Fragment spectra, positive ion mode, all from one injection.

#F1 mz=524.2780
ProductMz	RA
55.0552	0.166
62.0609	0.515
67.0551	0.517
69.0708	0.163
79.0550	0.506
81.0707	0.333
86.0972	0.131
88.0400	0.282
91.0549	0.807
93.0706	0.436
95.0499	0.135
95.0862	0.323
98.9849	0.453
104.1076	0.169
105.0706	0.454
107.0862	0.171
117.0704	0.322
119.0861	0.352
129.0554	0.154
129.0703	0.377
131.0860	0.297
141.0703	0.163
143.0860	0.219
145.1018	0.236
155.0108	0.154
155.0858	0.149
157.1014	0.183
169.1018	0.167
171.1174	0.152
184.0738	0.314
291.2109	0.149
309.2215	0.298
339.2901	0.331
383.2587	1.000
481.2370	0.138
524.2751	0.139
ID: Small ions: 171.1174 C13H15+, 169.1018 C13H13+, 157.1014 C12H13+, 155.0858 C12H11+, 145.1018 C11H13+, 143.0860 C11H11+, 141.0703 C11H9+, 131.0860 C10H11+, 129.0703 C10H9+, 129.0554 C6H9O3+, 119.0861 C9H11+, 117.0704 C9H9+, 107.0862 C8H11+, 105.0706 C8H9+, 104.1076 C5H14NO+, 95.0862 C7H11+, 95.0499 C6H7O+, 93.0706 C7H9+, 91.0549 C7H7+, 88.0400 C3H6NO2+, 86.0972 C5H12N+, 81.0707 C6H9+, 79.0550 C6H7+, 69.0708 C5H9+, 67.0551 C5H7+, 62.0609 C2H8NO+, 55.0552 C4H7+. Candidate ion formulas, none certain: C27H43NO7P+ 0.50. RT 2.7 min.

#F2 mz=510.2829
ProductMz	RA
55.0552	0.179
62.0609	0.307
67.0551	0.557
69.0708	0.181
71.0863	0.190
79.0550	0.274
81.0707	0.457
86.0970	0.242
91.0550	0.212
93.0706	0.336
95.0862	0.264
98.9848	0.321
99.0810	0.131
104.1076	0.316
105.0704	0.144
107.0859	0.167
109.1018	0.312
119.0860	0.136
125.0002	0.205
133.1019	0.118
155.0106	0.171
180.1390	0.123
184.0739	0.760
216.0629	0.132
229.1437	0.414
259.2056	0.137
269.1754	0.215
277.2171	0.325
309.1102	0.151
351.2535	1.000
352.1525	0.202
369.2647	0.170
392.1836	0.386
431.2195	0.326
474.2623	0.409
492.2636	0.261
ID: Mass differences fit C2H8NO4P to 369.2647. Candidate ion formulas, none certain: C23H45NO9P+ 0.71. The first would be C23H44NO9P as [M+H]+. If C23H45NO9P+: main product ions: 474.2623 C23H41NO7P+, 369.2647 C21H37O5+, 352.1525 C14H27NO7P+, 351.2535 C21H35O4+, 309.1102 C12H22O7P+, 277.2171 C18H29O2+, 269.1754 C15H25O4+, 229.1437 C12H21O4+, 184.0739 C5H15NO4P+, 180.1390 C11H18NO+, 155.0106 C3H8O5P+, 133.1019 C10H13+, 125.0002 C2H6O4P+, 119.0860 C9H11+, 109.1018 C8H13+, 107.0859 C8H11+, 105.0704 C8H9+, 104.1076 C5H14NO+, 99.0810 C6H11O+, 98.9848 H4O4P+, 95.0862 C7H11+, 93.0706 C7H9+, 91.0550 C7H7+, 86.0970 C5H12N+, 81.0707 C6H9+, 79.0550 C6H7+, 71.0863 C5H11+, 69.0708 C5H9+, 67.0551 C5H7+, 62.0609 C2H8NO+, 55.0552 C4H7+. RT 2.6 min.

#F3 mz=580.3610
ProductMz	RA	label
55.0552	0.029
57.0344	0.019
57.0708	0.096	C4H9+
60.0817	0.069	C3H10N+
67.0552	0.041	C5H7+
69.0707	0.073	C5H9+
71.0500	0.189	C4H7O+
71.0737	0.030
71.0864	0.066	C5H11+
79.0551	0.023
81.0707	0.063	C6H9+
83.0864	0.034
85.1019	0.040	C6H13+
86.0971	0.340	C5H12N+
87.0447	0.036
88.0400	0.029
95.0863	0.071	C7H11+
97.1018	0.027
98.9849	0.060	H4O4P+
99.0448	0.081	C5H7O2+
104.1077	0.025
109.1017	0.023
115.0395	0.020
125.0003	0.205	C2H6O4P+
143.0707	0.023
155.0107	0.021
173.0814	0.020
184.0739	1.000	C5H15NO4P+
189.0762	0.034
217.1081	0.044	C10H17O5+
294.3169	0.029
364.2617	0.025
392.2933	0.064	C20H43NO4P+
395.3557	0.033
439.3445	0.417	C26H47O5+
580.3618	0.133	C28H55NO9P+ (precursor)
ID: Tentative composition C28H55NO9P+. (p = 0.81). RT 3.1 min.

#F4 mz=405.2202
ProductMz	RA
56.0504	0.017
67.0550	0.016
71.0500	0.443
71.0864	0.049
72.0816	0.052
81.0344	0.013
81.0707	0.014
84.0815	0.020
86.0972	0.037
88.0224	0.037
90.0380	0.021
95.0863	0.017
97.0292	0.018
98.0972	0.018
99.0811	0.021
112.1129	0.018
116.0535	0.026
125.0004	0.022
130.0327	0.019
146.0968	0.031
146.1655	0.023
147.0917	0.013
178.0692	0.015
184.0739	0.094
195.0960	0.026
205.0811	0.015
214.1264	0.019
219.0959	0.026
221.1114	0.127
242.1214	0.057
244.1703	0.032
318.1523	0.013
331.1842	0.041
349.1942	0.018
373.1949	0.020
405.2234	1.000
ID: Small ions: 146.1655 C7H20N3+, 146.0968 C10H12N+, 86.0972 C5H12N+, 72.0816 C4H10N+, 71.0864 C5H11+, 71.0500 C4H7O+. Candidate ion formulas, none certain: C22H33N2O3S+ 0.26. RT 2.7 min.

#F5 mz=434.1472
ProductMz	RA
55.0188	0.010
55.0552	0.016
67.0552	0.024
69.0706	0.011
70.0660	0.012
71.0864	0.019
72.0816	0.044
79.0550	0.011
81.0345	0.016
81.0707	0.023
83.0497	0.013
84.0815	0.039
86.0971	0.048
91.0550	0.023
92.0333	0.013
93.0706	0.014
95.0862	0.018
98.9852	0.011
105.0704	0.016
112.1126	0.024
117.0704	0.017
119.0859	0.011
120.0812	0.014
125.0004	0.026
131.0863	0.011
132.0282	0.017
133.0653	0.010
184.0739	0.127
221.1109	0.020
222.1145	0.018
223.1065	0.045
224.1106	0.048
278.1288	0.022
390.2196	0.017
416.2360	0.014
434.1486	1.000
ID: Small ions: 131.0863 C10H11+, 120.0812 C8H10N+, 119.0859 C9H11+, 117.0704 C9H9+, 112.1126 C7H14N+, 105.0704 C8H9+, 95.0862 C7H11+, 93.0706 C7H9+, 91.0550 C7H7+, 86.0971 C5H12N+, 84.0815 C5H10N+, 83.0497 C5H7O+, 81.0707 C6H9+, 81.0345 C5H5O+, 79.0550 C6H7+, 72.0816 C4H10N+, 71.0864 C5H11+, 70.0660 C4H8N+, 69.0706 C5H9+, 67.0552 C5H7+, 55.0552 C4H7+, 55.0188 C3H3O+. RT 2.7 min.

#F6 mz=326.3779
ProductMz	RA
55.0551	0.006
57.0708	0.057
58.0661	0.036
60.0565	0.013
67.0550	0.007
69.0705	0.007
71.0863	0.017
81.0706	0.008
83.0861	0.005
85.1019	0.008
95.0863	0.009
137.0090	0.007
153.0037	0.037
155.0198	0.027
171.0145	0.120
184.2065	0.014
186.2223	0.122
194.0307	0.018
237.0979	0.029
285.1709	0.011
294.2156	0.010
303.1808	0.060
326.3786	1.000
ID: Tentative composition C22H48N+. A better scan would help confirm this. RT 3.1 min.

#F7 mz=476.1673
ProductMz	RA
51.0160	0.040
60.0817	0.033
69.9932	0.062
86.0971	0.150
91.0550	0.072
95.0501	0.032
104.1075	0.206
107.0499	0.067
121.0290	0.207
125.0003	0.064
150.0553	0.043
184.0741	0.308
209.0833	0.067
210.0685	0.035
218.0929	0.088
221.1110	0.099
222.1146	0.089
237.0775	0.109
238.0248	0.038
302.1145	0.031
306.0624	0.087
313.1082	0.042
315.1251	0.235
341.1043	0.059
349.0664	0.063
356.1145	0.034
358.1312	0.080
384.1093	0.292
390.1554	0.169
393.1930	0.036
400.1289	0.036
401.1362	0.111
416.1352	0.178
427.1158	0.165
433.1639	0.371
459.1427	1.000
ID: Mass differences fit NH3 to 459.1427, HNCO to 433.1639, C2H5NO2 to 401.1362. Candidate ion formulas, none certain: C22H26N3O9+ 0.58. If C22H26N3O9+: fragment formulas: 459.1427 C22H23N2O9+, 433.1639 C21H25N2O8+, 427.1158 C21H19N2O8+, 416.1352 C21H22NO8+, 401.1362 C20H21N2O7+, 390.1554 C20H24NO7+, 384.1093 C20H18NO7+, 358.1312 C19H20NO6+, 341.1043 C19H17O6+, 315.1251 C18H19O5+, 313.1082 C18H17O5+, 306.0624 C14H12NO7+, 237.0775 C12H13O5+, 222.1146 C12H16NO3+, 218.0929 C11H12N3O2+, 150.0553 C8H8NO2+, 121.0290 C7H5O2+, 107.0499 C7H7O+, 104.1075 C5H14NO+, 91.0550 C7H7+, 86.0971 C5H12N+, 69.9932 C2NO2+. RT 2.5 min.

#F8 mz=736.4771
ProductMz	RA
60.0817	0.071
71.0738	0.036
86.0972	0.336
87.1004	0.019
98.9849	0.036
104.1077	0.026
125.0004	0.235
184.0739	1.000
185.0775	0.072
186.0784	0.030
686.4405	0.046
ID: Small ions: 86.0972 C5H12N+, 60.0817 C3H10N+. RT 3.1 min.

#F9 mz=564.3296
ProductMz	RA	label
55.0551	0.082	C4H7+
56.0504	0.024
57.0344	0.069	C3H5O+
57.0708	0.040	C4H9+
60.0816	0.059	C3H10N+
67.0550	0.097	C5H7+
69.0708	0.085	C5H9+
70.1026	0.027
71.0736	0.034
73.0292	0.022
79.0550	0.044	C6H7+
81.0707	0.134	C6H9+
83.0863	0.063	C6H11+
84.0814	0.035
85.0292	0.280	C4H5O2+
86.0972	0.390	C5H12N+
93.0707	0.042	C7H9+
95.0861	0.077	C7H11+
97.1018	0.039
98.9847	0.038
101.0240	0.079	C4H5O3+
104.1078	0.031
107.0861	0.027
109.1017	0.035
121.1015	0.029
125.0003	0.245	C2H6O4P+
135.1173	0.027
159.0659	0.031
175.0607	0.056	C7H11O5+
184.0739	1.000	C5H15NO4P+
201.0764	0.042	C9H13O5+
201.1129	0.047	C10H17O4+
292.3003	0.115	C20H38N+
364.2599	0.038
390.2775	0.417	C20H41NO4P+
423.3112	0.609	C25H43O5+
ID: Tentative composition C27H51NO9P+. Class: Glycerophospholipids. (p = 0.76). RT 3.0 min.

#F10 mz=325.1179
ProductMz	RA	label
55.0188	0.056	C3H3O+
67.0550	0.069	C5H7+
69.0706	0.052	C5H9+
69.9071	0.135
79.0551	0.121	C6H7+
81.0707	0.132	C6H9+
91.0550	0.625	C7H7+
93.0707	0.086	C7H9+
95.0498	0.082	C6H7O+
95.0865	0.067	C7H11+
105.0708	0.054	C8H9+
107.0498	0.843	C7H7O+
107.0865	0.054	C8H11+
113.0350	0.064	C4H5N2O2+
118.0658	0.423	C8H8N+
119.0498	0.076	C8H7O+
121.0295	0.064	C7H5O2+
121.0651	0.074	C8H9O+
125.0967	0.051
134.0605	0.577	C8H8NO+
135.0448	0.194	C8H7O2+
137.0600	0.057	C8H9O2+
141.0301	0.111	C5H5N2O3+
146.0608	0.055	C9H8NO+
149.0603	0.192	C9H9O2+
159.0452	0.053	C10H7O2+
163.0394	0.244	C9H7O3+
163.0870	1.000	C9H11N2O+
177.0551	0.081	C10H9O3+
191.0833	0.065	C10H11N2O2+
219.0772	0.411	C11H11N2O3+
247.1347	0.057
265.1457	0.057
275.1285	0.133
293.1388	0.107
297.1239	0.103	C17H17N2O3+
ID: C18H17N2O4+; most likely C18H16N2O4 as [M+H]+. No structure assigned. (p = 0.87). RT 2.5 min.

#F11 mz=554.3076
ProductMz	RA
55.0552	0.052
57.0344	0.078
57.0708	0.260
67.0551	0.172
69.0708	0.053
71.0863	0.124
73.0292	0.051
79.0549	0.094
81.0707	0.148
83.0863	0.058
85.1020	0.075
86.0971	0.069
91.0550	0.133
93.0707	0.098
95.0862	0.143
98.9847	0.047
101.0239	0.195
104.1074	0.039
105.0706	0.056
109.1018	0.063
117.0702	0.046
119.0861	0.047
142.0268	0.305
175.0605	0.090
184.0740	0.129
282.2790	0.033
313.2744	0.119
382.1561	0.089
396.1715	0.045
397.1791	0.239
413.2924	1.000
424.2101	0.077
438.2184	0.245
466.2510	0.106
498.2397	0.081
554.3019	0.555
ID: Mass differences fit C2H8NO4P to 413.2924. Small ions: 109.1018 C8H13+, 105.0706 C8H9+, 101.0239 C4H5O3+, 95.0862 C7H11+, 93.0707 C7H9+, 91.0550 C7H7+, 86.0971 C5H12N+, 85.1020 C6H13+, 83.0863 C6H11+, 81.0707 C6H9+, 79.0549 C6H7+, 73.0292 C3H5O2+, 71.0863 C5H11+, 69.0708 C5H9+, 67.0551 C5H7+, 57.0708 C4H9+, 57.0344 C3H5O+, 55.0552 C4H7+. RT 3.0 min.

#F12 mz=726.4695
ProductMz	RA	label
60.0817	0.058	C3H10N+
71.0737	0.036
81.0706	0.010
86.0971	0.314	C5H12N+
98.9848	0.033
104.1076	0.032
125.0003	0.199	C2H6O4P+
184.0738	1.000	C5H15NO4P+
726.4710	0.046	C39H69NO9P+ (precursor)
ID: Tentative composition C39H69NO9P+. Another ion of the same compound would help confirm this. (p = 0.66). RT 3.2 min.

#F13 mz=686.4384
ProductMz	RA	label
60.0817	0.068	C3H10N+
71.0738	0.037
86.0972	0.352	C5H12N+
98.9849	0.032
104.1077	0.033
125.0004	0.223
184.0739	1.000
686.4404	0.058	C34H66NNaO9P+ (precursor)
ID: Tentative composition C34H66NNaO9P+. Another ion of the same compound would help confirm this. (p = 0.81). RT 3.1 min.

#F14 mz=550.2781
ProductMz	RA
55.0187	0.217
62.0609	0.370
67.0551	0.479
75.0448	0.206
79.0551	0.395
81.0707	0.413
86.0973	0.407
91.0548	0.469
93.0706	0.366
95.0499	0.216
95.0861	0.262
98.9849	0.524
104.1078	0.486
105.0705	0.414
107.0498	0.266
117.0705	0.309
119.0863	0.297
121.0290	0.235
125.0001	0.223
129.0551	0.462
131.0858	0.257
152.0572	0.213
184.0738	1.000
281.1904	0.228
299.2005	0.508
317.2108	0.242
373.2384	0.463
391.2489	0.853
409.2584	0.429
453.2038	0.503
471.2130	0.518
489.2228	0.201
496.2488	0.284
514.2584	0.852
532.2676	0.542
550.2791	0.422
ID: Mass differences fit 2 H2O to 514.2584, 3 H2O to 496.2488. Candidate ion formulas, none certain: C25H45NO10P+ 0.72; C30H41NNaO7+ 0.28. The first would be C25H44NO10P as [M+H]+. If C25H45NO10P+: main product ions: 532.2676 C25H43NO9P+, 514.2584 C25H41NO8P+, 496.2488 C25H39NO7P+, 391.2489 C23H35O5+, 299.2005 C13H32O5P+, 184.0738 C5H15NO4P+, 152.0572 C4H10NO5+, 131.0858 C10H11+, 129.0551 C6H9O3+, 125.0001 C2H6O4P+, 121.0290 C7H5O2+, 119.0863 C9H11+, 117.0705 C9H9+, 107.0498 C7H7O+, 105.0705 C8H9+, 104.1078 C5H14NO+, 98.9849 H4O4P+, 95.0861 C7H11+, 95.0499 C6H7O+, 93.0706 C7H9+, 91.0548 C7H7+, 86.0973 C5H12N+, 81.0707 C6H9+, 79.0551 C6H7+, 75.0448 C3H7O2+, 67.0551 C5H7+, 62.0609 C2H8NO+, 55.0187 C3H3O+. RT 2.5 min.

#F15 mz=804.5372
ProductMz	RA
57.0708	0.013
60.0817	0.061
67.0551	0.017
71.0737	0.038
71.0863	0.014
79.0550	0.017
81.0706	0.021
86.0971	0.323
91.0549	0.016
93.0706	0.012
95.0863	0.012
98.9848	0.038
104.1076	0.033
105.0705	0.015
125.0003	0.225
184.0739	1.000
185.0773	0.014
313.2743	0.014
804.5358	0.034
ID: Small ions: 86.0971 C5H12N+, 60.0817 C3H10N+. RT 3.2 min.

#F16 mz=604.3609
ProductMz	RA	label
53.0395	0.028
55.0552	0.036
57.0343	0.012
57.0708	0.151	C4H9+
67.0551	0.083	C5H7+
69.0707	0.044	C5H9+
71.0863	0.110	C5H11+
79.0550	0.039
81.0343	0.808	C5H5O+
81.0706	0.095	C6H9+
83.0862	0.039
85.0291	0.017
85.1019	0.064	C6H13+
86.0972	0.038
91.0549	0.016
93.0705	0.025
95.0499	0.023
95.0862	0.092	C7H11+
97.1019	0.030
98.9848	0.014
105.0706	0.016
109.0653	0.035
109.1017	0.038
123.1173	0.017
125.0003	0.025
141.0555	0.018
166.0859	0.020
184.0739	0.123	C5H15NO4P+
197.0813	0.045	C10H13O4+
241.1071	0.014
241.1437	0.015
310.3111	0.015
364.2617	0.016
390.2782	0.015
463.3427	1.000	C28H47O5+
604.3590	0.022	C30H55NO9P+ (precursor)
ID: Tentative composition C30H55NO9P+. (p = 0.79). RT 3.1 min.

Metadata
Organism or sample type: Mus musculus
Instrument: Q Exactive Plus
Preparation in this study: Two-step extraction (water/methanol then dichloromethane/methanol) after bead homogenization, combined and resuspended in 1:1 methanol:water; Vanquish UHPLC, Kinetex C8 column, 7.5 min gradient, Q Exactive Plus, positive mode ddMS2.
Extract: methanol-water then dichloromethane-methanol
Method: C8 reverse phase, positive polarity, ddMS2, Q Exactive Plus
Material: lung tissue
Latitude and longitude as deposited: 35.19 N, 97.44 W
Treatment: influenza A virus infection
Health: influenza
Dataset: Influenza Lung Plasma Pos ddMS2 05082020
